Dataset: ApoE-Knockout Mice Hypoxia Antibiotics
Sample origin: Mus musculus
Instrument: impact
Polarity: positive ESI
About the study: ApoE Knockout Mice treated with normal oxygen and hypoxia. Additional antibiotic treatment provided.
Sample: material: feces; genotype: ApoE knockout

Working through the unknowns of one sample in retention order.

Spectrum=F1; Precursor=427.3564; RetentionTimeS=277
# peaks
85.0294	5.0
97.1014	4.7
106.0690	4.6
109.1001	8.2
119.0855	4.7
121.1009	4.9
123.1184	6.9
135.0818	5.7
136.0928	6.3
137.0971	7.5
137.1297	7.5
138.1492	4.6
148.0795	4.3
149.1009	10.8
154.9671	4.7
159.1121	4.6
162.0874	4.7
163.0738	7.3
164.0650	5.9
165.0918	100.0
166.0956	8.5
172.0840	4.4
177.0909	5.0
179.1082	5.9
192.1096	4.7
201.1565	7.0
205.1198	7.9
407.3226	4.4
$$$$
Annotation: The ion is C29H47O2+. A better scan would help confirm this.
Ranked candidates for C29H46O2 [M+H]+: Cc1c(C)c2c(c(C)c1O)CCC(C)(CCCC(C)CC=CC(C)C=CCC(C)C)O2, p=0.10 | CC(C)=CCCC(C)=CCCC(C)CCCC1(C)CCc2c(C)c(O)c(C)c(C)c2O1, p=0.05 | not listed, p=0.85

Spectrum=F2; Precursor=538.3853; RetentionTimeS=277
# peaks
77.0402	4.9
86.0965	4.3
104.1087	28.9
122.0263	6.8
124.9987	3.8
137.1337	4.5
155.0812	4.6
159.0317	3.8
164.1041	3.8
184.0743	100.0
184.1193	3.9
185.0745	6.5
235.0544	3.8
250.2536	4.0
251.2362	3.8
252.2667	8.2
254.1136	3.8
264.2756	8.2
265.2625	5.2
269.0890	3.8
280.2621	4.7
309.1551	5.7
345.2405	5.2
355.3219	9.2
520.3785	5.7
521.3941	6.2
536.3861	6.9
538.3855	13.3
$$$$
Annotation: A weak lead: LPC 19:0, C27H56NO7P, [M+H]+. A better scan would help confirm this.

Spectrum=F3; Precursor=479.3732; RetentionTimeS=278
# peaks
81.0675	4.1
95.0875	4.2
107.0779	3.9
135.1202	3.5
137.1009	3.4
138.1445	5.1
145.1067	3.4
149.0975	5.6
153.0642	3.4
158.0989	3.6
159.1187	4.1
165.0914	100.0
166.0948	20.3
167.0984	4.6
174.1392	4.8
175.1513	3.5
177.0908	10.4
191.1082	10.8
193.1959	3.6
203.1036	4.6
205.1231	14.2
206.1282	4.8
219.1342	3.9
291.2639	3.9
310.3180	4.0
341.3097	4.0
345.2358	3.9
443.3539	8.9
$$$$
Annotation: Likely formula C29H50O5 ([M+H]+, ion C29H51O5+). Likely class: Prenol lipids. A better scan would help confirm this.
Ranked candidates for C29H50O5 [M+H]+: Cc1c(C)c2c(c(C)c1O)CCC(C)(CCCC(C)CCCC(C)(O)CCC(O)C(C)(C)O)O2, p=0.26 | Cc1c(C)c2c(c(C)c1O)CCC(C)(CCCC(CO)CCCC(CO)CCCC(C)CO)O2, p=0.08 | CCC(O)C(O)CCC(C)(O)CCCC(C)CCCC1(C)CCc2c(C)c(O)c(C)c(C)c2O1, p=0.07 | not listed, p=0.59

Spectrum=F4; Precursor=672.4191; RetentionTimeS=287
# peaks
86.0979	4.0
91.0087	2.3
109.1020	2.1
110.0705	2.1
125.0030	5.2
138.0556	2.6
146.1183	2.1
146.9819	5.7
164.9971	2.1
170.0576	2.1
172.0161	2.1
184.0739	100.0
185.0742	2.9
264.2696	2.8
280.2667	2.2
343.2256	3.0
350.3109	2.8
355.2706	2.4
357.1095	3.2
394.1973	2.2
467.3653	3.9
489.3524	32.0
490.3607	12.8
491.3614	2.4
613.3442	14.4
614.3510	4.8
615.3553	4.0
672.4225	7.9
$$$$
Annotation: Precursor loses C3H9N to 613.3442. Assigned ions: 489.3524 C30H50O3P+, 146.9819 C2H5NaO4P+. Ion formula probably C33H64NNaO9P+.

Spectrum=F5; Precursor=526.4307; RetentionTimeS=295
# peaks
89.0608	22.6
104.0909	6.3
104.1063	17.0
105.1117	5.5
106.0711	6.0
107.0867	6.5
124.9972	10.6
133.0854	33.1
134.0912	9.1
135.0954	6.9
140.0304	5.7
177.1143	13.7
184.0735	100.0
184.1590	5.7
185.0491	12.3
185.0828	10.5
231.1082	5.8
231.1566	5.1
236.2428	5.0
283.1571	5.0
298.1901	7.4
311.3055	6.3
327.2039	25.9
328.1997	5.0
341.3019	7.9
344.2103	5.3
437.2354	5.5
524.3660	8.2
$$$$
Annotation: Small ions: 107.0867 C8H11+, 104.1063 C5H14NO+, 89.0608 C4H9O2+. Commonly read as 104.1063 (choline), 89.0608 (polyethylene glycol unit), though other structures fit. Formula: undetermined. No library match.

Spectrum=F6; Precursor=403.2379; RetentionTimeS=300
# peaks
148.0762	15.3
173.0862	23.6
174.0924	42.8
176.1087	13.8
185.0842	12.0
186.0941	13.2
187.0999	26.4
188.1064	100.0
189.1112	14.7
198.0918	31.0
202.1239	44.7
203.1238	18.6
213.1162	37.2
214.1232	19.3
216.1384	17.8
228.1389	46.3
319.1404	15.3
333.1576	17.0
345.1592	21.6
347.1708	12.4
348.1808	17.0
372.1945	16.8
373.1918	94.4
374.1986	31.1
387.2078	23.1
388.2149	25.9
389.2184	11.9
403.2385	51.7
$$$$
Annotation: Formula candidates: C26H31N2O2+ (score 0.60, explains 84%). Under C26H31N2O2+: fragment formulas: 373.1918 C24H25N2O2+, 188.1064 C12H14NO+. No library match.

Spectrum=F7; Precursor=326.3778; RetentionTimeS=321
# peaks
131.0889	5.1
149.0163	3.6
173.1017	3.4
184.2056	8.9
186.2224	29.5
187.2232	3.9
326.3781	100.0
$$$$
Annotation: Main product ions: 186.2224 C12H28N+, 184.2056 C12H26N+. Tentatively Didecyl-dimethylammonium, CCCCCCCCCC[N+](C)(C)CCCCCCCCCC or a related isomer (C22H48N, [M]+). Likely class: Organonitrogen compounds.
Ranked candidates for C22H48N [M]+: Didecyl-dimethylammonium, CCCCCCCCCC[N+](C)(C)CCCCCCCCCC, p=0.55 | decyl-dimethyl-(8-methylnonyl)azanium, CCCCCCCCCC[N+](C)(C)CCCCCCCC(C)C, p=0.04 | not listed, p=0.41

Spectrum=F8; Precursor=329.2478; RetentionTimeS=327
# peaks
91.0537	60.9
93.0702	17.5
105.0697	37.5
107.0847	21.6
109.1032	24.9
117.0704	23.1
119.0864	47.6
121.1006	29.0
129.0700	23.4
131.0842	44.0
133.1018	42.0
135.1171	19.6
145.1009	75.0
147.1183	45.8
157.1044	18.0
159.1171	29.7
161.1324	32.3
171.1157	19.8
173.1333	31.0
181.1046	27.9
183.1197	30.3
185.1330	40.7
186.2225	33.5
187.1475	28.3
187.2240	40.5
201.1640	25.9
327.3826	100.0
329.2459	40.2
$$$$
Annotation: Peaks explained: 145.1009 C11H13+, 119.0864 C9H11+, 91.0537 C7H7+. The ion is C22H33O2+.

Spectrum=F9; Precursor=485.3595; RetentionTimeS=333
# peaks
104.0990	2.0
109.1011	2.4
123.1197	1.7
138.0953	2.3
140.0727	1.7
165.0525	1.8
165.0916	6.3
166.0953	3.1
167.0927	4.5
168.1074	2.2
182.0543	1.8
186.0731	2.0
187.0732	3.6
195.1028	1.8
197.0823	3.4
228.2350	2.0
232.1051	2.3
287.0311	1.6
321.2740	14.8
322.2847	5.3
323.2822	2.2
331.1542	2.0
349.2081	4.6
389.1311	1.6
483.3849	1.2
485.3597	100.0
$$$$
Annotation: Ion formula probably C29H50NaO4+. This ion alone may not settle the call.

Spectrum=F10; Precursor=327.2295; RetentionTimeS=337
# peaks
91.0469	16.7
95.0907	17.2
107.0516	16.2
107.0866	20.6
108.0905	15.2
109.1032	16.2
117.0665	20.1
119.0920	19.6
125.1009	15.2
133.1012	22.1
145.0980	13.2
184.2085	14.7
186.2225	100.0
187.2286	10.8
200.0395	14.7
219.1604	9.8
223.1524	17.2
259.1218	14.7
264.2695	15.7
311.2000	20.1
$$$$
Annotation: Ion formula probably C20H32NaO2+. A better scan would help confirm this.

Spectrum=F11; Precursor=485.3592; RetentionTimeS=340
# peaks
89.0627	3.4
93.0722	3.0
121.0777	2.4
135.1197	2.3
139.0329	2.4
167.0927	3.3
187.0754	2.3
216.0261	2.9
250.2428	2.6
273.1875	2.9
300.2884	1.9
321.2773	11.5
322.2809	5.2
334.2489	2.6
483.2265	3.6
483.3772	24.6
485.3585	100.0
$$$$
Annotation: Ion formula probably C29H50NaO4+. This ion alone may not settle the call.

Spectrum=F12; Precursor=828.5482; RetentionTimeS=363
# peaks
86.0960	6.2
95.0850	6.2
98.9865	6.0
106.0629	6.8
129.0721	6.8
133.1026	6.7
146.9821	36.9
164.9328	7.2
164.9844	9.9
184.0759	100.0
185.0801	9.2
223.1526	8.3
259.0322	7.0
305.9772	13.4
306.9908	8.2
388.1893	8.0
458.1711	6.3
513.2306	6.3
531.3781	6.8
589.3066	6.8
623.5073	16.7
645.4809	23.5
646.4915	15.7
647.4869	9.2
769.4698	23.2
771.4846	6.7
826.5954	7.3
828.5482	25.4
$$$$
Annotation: Assigned ions: 458.1711 C24H29NO6P+, 184.0759 C12H10NO+. A weak lead: PC 40:8;O, C48H80NO9P, [M+H-H2O]+.

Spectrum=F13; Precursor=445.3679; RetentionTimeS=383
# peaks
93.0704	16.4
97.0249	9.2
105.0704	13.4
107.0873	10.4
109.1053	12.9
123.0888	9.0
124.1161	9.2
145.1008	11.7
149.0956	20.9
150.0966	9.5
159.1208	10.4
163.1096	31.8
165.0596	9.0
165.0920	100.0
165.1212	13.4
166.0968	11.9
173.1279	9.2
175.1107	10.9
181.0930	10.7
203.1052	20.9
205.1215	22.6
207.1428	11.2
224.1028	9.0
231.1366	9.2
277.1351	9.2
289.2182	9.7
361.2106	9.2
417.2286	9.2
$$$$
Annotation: Main product ions: 205.1215 C13H17O2+, 165.0920 C10H13O2+, 149.0956 C10H13O+, 145.1008 C11H13+, 105.0704 C8H9+, 93.0704 C7H9+. Ion formula probably C29H49O3+. Likely class: Prenol lipids.

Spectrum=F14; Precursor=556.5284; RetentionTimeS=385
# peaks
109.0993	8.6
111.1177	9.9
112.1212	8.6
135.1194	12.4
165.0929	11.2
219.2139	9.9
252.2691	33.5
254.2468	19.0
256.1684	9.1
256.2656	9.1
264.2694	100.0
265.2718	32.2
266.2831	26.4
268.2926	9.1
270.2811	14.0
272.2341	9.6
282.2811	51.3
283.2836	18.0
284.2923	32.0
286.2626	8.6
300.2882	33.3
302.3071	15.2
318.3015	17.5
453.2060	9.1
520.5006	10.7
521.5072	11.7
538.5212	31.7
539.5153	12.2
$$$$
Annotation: Precursor loses H2O to 538.5212. Fragment formulas: 300.2882 C18H38NO2+, 282.2811 C18H36NO+, 264.2694 C18H34N+, 252.2691 C17H34N+. A weak lead: Cer 34:0;O3, C34H69NO4, [M+H]+.

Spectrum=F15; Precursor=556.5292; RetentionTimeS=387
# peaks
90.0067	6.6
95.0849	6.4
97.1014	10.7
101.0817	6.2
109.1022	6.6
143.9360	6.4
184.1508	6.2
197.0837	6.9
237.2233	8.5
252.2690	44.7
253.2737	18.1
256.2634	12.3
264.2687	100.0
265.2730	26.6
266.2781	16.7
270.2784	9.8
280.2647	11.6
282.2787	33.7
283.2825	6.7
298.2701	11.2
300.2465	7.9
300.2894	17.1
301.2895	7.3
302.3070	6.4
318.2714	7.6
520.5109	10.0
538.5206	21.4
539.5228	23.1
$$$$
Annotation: Precursor loses H2O to 538.5206, 2 H2O to 520.5109. Fragments: 282.2787 C18H36NO+, 264.2687 C18H34N+, 252.2690 C17H34N+. A weak lead: Cer 34:0;O3, C34H69NO4, [M+H]+.

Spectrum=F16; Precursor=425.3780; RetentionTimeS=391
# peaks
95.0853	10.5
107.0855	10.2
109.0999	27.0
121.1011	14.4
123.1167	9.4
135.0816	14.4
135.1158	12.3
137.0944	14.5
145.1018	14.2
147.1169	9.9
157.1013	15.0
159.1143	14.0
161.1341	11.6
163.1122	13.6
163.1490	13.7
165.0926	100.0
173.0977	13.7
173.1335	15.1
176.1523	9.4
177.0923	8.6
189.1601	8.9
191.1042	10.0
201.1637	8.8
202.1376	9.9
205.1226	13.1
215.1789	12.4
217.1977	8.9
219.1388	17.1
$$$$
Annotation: Ion formula probably C30H49O+. A better scan would help confirm this.

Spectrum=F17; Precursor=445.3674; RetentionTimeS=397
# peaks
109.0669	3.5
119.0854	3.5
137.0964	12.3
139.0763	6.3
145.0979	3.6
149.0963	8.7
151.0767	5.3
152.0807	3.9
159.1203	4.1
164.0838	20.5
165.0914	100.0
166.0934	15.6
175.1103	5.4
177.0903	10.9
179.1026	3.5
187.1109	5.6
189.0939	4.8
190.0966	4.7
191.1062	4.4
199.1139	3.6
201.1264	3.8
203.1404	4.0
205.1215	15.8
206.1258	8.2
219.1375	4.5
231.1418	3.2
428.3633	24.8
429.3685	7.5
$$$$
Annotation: Fragments: 205.1215 C13H17O2+, 177.0903 C11H13O2+, 165.0914 C10H13O2+, 137.0964 C9H13O+. Likely formula C29H48O3 ([M+H]+, ion C29H49O3+). Likely class: Prenol lipids.
Ranked candidates for C29H48O3 [M+H]+: Cc1c(C)c2c(c(C)c1O)CC(=O)C(C)(CCCC(C)CCCC(C)CCCC(C)C)O2, p=0.17 | Cc1c(C)c2c(c(C)c1O)CCC(C)(CCCC(C)CCCC(C)CCCC1(C)CO1)O2 (in silico), p=0.06 | not listed, p=0.77

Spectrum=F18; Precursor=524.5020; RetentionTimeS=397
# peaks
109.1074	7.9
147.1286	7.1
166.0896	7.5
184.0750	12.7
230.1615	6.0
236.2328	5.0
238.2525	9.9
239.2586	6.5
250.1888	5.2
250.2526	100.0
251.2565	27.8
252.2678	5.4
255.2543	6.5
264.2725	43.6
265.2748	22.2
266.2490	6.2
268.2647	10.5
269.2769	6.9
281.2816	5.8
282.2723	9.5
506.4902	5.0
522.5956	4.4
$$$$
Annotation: A weak lead: Cer 33:1;O2, C33H65NO3, [M+H]+. A better scan would help confirm this.

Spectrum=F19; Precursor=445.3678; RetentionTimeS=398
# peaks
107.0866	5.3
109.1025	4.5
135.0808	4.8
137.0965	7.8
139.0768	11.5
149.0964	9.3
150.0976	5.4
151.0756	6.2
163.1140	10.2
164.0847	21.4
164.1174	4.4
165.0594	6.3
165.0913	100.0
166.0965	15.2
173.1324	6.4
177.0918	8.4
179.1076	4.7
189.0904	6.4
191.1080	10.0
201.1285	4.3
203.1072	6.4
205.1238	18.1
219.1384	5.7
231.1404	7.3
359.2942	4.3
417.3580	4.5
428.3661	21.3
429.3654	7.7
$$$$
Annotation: Fragment formulas: 205.1238 C13H17O2+, 191.1080 C12H15O2+, 165.0913 C10H13O2+, 149.0964 C10H13O+. Likely formula C29H48O3 ([M+H]+, ion C29H49O3+). Likely class: Prenol lipids.
Ranked candidates for C29H48O3 [M+H]+: Cc1c(C)c2c(c(C)c1O)CC(=O)C(C)(CCCC(C)CCCC(C)CCCC(C)C)O2, p=0.17 | Cc1c(C)c2c(c(C)c1O)CCC(C)(CCCC(C)CCCC(C)CCCC1(C)CO1)O2 (in silico), p=0.06 | not listed, p=0.77
